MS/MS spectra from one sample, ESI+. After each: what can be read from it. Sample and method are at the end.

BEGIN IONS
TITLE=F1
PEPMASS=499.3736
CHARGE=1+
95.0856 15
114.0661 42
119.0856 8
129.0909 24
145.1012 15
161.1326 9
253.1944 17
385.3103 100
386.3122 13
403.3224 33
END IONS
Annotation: Fragments with one fitting formula: 161.1326 C12H17+, 145.1012 C11H13+, 129.0909 C7H13O2+, 119.0856 C9H11+, 114.0661 C4H8N3O+, 95.0856 C7H11+. RT 290 s.

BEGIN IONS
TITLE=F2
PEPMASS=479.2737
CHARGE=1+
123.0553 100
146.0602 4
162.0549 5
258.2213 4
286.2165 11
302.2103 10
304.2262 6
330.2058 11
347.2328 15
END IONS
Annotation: Tentative composition C25H39N2O7+. Estimated probability 0.59. RT 300 s.
Assigned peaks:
123.0553 C6H7N2O+
146.0602 C9H8NO+
162.0549 C9H8NO2+
258.2213 C18H28N+
286.2165 C19H28NO+
302.2103 C19H28NO2+
304.2262 C19H30NO2+
330.2058 C20H28NO3+
347.2328 C20H31N2O3+

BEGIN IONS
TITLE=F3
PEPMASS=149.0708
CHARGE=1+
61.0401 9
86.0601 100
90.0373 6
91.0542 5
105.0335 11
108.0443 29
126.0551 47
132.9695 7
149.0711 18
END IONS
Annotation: Tentative composition C8H9N2O+. RT 301 s.

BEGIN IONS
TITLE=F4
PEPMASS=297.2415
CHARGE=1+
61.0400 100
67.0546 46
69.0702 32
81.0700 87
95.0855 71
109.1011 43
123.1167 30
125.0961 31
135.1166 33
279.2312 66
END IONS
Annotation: Tentative composition C18H33O3+. Estimated probability 0.90. RT 295 s.
Assigned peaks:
67.0546 C5H7+
69.0702 C5H9+
81.0700 C6H9+
95.0855 C7H11+
109.1011 C8H13+
123.1167 C9H15+
125.0961 C8H13O+
135.1166 C10H15+
279.2312 C18H31O2+

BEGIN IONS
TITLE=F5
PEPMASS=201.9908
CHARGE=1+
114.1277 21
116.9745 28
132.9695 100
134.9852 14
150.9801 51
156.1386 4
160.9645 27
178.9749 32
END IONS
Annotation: Reads as inorganic or metal-containing ion. Estimated probability 0.80. RT 297 s.

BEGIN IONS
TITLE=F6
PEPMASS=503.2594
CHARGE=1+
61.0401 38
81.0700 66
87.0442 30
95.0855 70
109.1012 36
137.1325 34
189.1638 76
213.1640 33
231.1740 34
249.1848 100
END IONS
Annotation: Formula candidates: C23H39N2O10+, score 0.65. If C23H39N2O10+: fragment formulas: 249.1848 C16H25O2+, 231.1740 C16H23O+, 213.1640 C16H21+, 189.1638 C14H21+, 137.1325 C10H17+, 109.1012 C8H13+, 95.0855 C7H11+, 87.0442 C4H7O2+, 81.0700 C6H9+. RT 296 s.

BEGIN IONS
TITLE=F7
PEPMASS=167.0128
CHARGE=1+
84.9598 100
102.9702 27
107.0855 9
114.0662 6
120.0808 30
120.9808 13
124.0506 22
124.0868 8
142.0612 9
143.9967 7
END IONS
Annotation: Reads as inorganic or metal-containing ion. This scan alone may not settle the call. Estimated probability 0.78. RT 298 s.

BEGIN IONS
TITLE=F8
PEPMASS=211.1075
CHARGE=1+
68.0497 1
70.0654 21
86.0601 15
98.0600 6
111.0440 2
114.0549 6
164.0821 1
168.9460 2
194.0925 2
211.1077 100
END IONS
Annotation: [M+H]+ of C10H14N2O3; a weak lead is Cyclic-Pro-hyp, O=C1C2CC(O)CN2C(=O)C2CCCN12 or something close to it. Class: Carboxylic acids and derivatives. Estimated probability 0.61. RT 299 s.
Candidates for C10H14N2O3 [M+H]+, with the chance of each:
61% Cyclic-Pro-hyp, O=C1C2CC(O)CN2C(=O)C2CCCN12
39% other
Assigned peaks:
68.0497 C4H6N+
70.0654 C4H8N+
86.0601 C4H8NO+
98.0600 C5H8NO+
111.0440 C6H7O2+
114.0549 C5H8NO2+
211.1077 precursor

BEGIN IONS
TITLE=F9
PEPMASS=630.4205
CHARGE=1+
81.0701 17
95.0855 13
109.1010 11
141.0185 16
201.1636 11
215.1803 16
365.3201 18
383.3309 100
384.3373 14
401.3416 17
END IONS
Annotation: C33H60NO10+; most likely C33H56O10 as [M+NH4]+. No structure assigned. Class: Steroids and steroid derivatives. Estimated probability 0.97. RT 304 s.
Assigned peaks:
81.0701 C6H9+
95.0855 C7H11+
109.1010 C8H13+
141.0185 C6H5O4+
201.1636 C15H21+
215.1803 C16H23+
384.3373 C27H44O+•
401.3416 C27H45O2+

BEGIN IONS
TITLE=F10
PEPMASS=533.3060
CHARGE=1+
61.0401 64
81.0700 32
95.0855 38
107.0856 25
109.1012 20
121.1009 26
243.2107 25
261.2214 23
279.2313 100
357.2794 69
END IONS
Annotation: Fragments with one fitting formula: 121.1009 C9H13+, 109.1012 C8H13+, 107.0856 C8H11+, 95.0855 C7H11+, 81.0700 C6H9+. Formula candidates: C25H45N2O10+, score 0.49. RT 298 s.

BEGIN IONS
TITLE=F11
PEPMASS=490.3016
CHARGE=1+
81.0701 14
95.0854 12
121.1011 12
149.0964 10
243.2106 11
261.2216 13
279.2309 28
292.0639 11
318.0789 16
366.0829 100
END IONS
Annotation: Tentative composition C24H44NO9+. This scan alone may not settle the call. Much of the strong signal is not assigned to this ion. RT 302 s.

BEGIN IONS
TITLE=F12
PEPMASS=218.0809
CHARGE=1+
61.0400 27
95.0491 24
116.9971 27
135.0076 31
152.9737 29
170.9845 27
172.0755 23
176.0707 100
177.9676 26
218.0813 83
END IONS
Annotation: Tentative composition C12H12NO3+. The call may need more than this one scan. RT 295 s.

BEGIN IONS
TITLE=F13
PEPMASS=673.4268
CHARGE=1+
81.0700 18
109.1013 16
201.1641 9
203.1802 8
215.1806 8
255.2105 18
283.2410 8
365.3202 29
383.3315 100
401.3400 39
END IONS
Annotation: Fragments with one fitting formula: 109.1013 C8H13+, 81.0700 C6H9+. Formula candidates: C37H62NaO9+, score 0.18. RT 297 s.

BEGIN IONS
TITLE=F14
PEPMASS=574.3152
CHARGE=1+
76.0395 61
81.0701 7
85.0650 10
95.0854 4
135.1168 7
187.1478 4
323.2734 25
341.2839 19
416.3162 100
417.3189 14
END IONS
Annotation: Formula candidates: C35H44NO6+, score 0.61; C27H48N3O8S+, score 0.38. If C35H44NO6+: main product ions: 341.2839 C24H37O+, 323.2734 C24H35+, 187.1478 C14H19+, 135.1168 C10H15+, 95.0854 C7H11+, 85.0650 C5H9O+, 81.0701 C6H9+, 76.0395 C2H6NO2+. RT 299 s.

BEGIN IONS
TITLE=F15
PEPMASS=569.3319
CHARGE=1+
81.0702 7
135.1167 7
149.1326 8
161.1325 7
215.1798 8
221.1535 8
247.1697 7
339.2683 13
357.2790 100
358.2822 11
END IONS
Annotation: [M+H]+ of C30H48O10; probably CC(CCC(=O)O)C1CCC2C3C(O)CC4CC(OC5OC(C(=O)O)C(O)C(O)C5O)CCC4(C)C3CCC12C or a near isomer. Class: Steroids and steroid derivatives. Estimated probability 0.86. RT 300 s.
Assigned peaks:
81.0702 C6H9+
135.1167 C10H15+
149.1326 C11H17+
161.1325 C12H17+
215.1798 C16H23+
221.1535 C14H21O2+
247.1697 C16H23O2+
339.2683 C24H35O+
357.2790 C24H37O2+

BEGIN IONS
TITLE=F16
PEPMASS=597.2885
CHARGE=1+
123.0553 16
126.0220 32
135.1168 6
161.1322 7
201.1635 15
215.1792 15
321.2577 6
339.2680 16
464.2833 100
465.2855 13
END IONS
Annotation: [M+NH4]+ of C26H45NO9S2; best candidate, uncertain: Taurochenodeoxycholic acid 3-sulfate, CC(CCC(=O)NCCS(=O)(=O)O)C1CCC2C3C(O)CC4CC(OS(=O)(=O)O)CCC4(C)C3CCC12C. This scan alone may not settle the call. Estimated probability 0.57. RT 292 s.
Candidates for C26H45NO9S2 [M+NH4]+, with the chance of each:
57% Taurochenodeoxycholic acid 3-sulfate, CC(CCC(=O)NCCS(=O)(=O)O)C1CCC2C3C(O)CC4CC(OS(=O)(=O)O)CCC4(C)C3CCC12C
3% taurodeoxycholic acid 3-sulfate, CC(CCC(=O)NCCS(=O)(=O)O)C1CCC2C3CCC4CC(OS(=O)(=O)O)CCC4(C)C3CC(O)C12C
40% other
Assigned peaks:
123.0553 C6H7N2O+
126.0220 C2H8NO3S+
135.1168 C10H15+
161.1322 C12H17+
201.1635 C15H21+
215.1792 C16H23+
339.2680 C24H35O+
464.2833 C22H42NO9+

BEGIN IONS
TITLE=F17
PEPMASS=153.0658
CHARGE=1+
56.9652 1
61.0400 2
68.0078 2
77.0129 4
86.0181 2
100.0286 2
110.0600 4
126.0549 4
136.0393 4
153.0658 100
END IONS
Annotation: Likely N1-Methyl-2-pyridone-5-carboxamide, Cn1cc(C(N)=O)ccc1=O (C7H8N2O2, [M+H]+). Estimated probability 0.86. RT 306 s.
Candidates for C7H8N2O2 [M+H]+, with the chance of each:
86% N1-Methyl-2-pyridone-5-carboxamide, Cn1cc(C(N)=O)ccc1=O
14% other
Assigned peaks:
77.0129 C4HN2+
110.0600 C6H8NO+
126.0549 C6H8NO2+
136.0393 C7H6NO2+
153.0658 precursor

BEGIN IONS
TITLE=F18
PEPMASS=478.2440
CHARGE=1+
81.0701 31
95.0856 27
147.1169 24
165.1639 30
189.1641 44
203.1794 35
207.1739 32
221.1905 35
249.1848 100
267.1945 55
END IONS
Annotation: Fragments with one fitting formula: 165.1639 C12H21+, 147.1169 C11H15+, 95.0856 C7H11+, 81.0701 C6H9+. Formula candidates: C25H36NO8+, score 0.48. RT 292 s.

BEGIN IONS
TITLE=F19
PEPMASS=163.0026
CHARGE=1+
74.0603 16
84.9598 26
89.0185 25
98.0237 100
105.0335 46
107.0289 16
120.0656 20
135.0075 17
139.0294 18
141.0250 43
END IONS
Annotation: Neutral losses: CO to 135.0075. Fragments with one fitting formula: 98.0237 C4H4NO2+. RT 305 s.

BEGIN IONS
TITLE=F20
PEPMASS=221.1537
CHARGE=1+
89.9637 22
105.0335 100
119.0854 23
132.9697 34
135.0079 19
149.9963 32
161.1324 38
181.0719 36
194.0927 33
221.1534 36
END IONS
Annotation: Tentative composition C14H21O2+. Estimated probability 0.77. RT 292 s.
Assigned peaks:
105.0335 C7H5O+
119.0854 C9H11+
161.1324 C12H17+
221.1534 precursor

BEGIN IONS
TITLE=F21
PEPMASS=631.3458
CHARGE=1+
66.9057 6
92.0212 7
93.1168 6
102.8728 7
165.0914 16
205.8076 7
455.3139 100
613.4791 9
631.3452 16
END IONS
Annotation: C33H52NaO10+; most likely C33H52O10 as [M+Na]+. No structure assigned. Class: Steroids and steroid derivatives. This ion alone may not settle the call. Estimated probability 0.82. RT 293 s.
Assigned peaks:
165.0914 C10H13O2+
455.3139 C27H44NaO4+
631.3452 precursor

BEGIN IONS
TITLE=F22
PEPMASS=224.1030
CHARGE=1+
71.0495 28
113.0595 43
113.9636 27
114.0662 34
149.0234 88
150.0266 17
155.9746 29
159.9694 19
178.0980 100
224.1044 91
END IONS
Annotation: Tentative composition C10H14N3O3+. Estimated probability 0.69. RT 293 s.
Assigned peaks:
71.0495 C4H7O+
113.0595 C6H9O2+
114.0662 C4H8N3O+
149.0234 C8H5O3+
178.0980 C9H12N3O+
224.1044 precursor

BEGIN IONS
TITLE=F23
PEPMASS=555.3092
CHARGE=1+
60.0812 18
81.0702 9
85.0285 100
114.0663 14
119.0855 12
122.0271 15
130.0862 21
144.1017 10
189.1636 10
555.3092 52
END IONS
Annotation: Fragments with one fitting formula: 144.1017 C7H14NO2+, 130.0862 C6H12NO2+, 119.0855 C9H11+, 114.0663 C4H8N3O+, 85.0285 C4H5O2+, 81.0702 C6H9+, 60.0812 C3H10N+. Formula candidates: C28H47N2O7S+, score 0.38. RT 299 s.

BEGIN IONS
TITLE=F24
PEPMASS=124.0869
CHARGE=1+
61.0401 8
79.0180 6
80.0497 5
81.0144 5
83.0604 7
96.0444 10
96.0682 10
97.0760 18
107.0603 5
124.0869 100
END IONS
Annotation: Ion formula C6H10N3+; adduct and structure open. RT 298 s.

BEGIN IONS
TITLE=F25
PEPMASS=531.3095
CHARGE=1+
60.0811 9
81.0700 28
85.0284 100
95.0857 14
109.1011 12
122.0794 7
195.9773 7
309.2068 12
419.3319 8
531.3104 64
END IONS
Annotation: Fragments with one fitting formula: 109.1011 C8H13+, 95.0857 C7H11+, 85.0284 C4H5O2+, 81.0700 C6H9+, 60.0811 C3H10N+. RT 302 s.

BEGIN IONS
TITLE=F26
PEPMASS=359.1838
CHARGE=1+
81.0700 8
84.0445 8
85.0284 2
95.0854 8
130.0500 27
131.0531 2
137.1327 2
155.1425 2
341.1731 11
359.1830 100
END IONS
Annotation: Tentative composition C19H28NaO5+. This scan alone may not settle the call. RT 294 s.

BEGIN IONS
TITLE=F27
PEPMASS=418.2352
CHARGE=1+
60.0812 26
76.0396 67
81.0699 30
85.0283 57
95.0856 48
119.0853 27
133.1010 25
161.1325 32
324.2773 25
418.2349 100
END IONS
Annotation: Tentative composition C22H32N3O5+. The call may need more than this one scan. Estimated probability 0.56. RT 299 s.
Assigned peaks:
60.0812 C3H10N+
76.0396 C2H6NO2+
81.0699 C6H9+
85.0283 C4H5O2+
95.0856 C7H11+
119.0853 C9H11+
133.1010 C10H13+
161.1325 C12H17+
418.2349 precursor

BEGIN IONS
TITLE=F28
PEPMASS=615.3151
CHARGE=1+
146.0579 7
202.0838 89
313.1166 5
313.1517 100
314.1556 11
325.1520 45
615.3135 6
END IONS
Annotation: Likely Urobilinogen, CCC1=C(C)C(Cc2[nH]c(Cc3[nH]c(CC4NC(=O)C(C)=C4CC)c(C)c3CCC(=O)O)c(CCC(=O)O)c2C)NC1=O (C33H44N4O6, [M+Na]+). Class: Tetrapyrroles and derivatives. Estimated probability 0.73. RT 302 s.
Candidates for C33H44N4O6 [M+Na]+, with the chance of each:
73% Urobilinogen, CCC1=C(C)C(Cc2[nH]c(Cc3[nH]c(CC4NC(=O)C(C)=C4CC)c(C)c3CCC(=O)O)c(CCC(=O)O)c2C)NC1=O
8% CCC1=C(C)C(Cc2[nH]c(Cc3[nH]c(CC4NC(=O)C(CC)=C4C)c(C)c3CCC(=O)O)c(CCC(=O)O)c2C)NC1=O
19% other
Assigned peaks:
146.0579 C7H9NNaO+
202.0838 C10H13NNaO2+
313.1166 C15H18N2NaO4+
615.3135 precursor

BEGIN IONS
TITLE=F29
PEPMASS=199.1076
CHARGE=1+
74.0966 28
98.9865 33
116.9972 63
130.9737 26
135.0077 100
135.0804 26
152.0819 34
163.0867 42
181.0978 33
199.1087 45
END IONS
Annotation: Tentative composition C9H15N2O3+. This scan alone may not settle the call. RT 293 s.

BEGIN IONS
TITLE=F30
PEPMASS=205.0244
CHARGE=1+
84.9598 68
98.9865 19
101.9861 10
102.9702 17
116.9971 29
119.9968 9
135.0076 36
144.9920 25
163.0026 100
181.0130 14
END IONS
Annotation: Probably not a sample metabolite as such: calcium adduct ion, CaC3H9N4O4+. Estimated probability 0.82. RT 297 s.

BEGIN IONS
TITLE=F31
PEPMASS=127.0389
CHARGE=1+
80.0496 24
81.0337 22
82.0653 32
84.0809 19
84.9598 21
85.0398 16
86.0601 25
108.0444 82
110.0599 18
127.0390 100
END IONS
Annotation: Neutral losses: CH2O2 to 81.0337. Fragments with one fitting formula: 85.0398 C3H5N2O+, 81.0337 C5H5O+. RT 301 s.

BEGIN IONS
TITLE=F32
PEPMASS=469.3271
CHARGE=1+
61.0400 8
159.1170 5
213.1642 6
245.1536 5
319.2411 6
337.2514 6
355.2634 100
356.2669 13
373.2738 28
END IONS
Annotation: C25H45N2O6+; most likely C25H41NO6 as [M+NH4]+. No structure assigned. Estimated probability 0.85. RT 297 s.
Candidates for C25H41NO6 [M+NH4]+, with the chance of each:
22% CC(CCC(=O)O)C1CCC2C3C(O)CC4CC(OC(N)=O)CCC4(C)C3CC(O)C12C (in silico)
78% other
Assigned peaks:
159.1170 C12H15+
213.1642 C16H21+
245.1536 C16H21O2+
319.2411 C24H31+
337.2514 C24H33O+
355.2634 C24H35O2+
373.2738 C24H37O3+

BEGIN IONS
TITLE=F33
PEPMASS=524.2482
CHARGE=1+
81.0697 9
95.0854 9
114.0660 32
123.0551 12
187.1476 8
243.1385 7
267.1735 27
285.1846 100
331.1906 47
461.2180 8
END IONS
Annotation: C26H38NO10+; most likely C26H34O10 as [M+NH4]+. No structure assigned. Estimated probability 0.83. RT 293 s.
Assigned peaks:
81.0697 C6H9+
95.0854 C7H11+
187.1476 C14H19+
243.1385 C16H19O2+
267.1735 C19H23O+
285.1846 C19H25O2+
331.1906 C20H27O4+
461.2180 C25H33O8+

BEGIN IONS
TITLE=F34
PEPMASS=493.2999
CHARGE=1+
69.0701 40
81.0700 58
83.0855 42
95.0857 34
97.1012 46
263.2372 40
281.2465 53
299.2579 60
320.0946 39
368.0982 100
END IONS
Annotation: C24H45O10+; most likely C24H44O10 as [M+H]+. No structure assigned. Estimated probability 0.78. RT 305 s.
Assigned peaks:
69.0701 C5H9+
81.0700 C6H9+
83.0855 C6H11+
95.0857 C7H11+
97.1012 C7H13+
263.2372 C18H31O+
281.2465 C18H33O2+
299.2579 C18H35O3+

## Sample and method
Organism: Homo sapiens
Mass spectrometer: Q Exactive
Study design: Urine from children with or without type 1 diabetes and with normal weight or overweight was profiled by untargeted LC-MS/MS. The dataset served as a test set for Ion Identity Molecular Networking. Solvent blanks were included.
Run details: material: urine; method: C18 RP-UHPLC, positive mode, Q Exactive; clinical group: no diabetes, overweight
Project: IIN - Seed Urine Data
Accession: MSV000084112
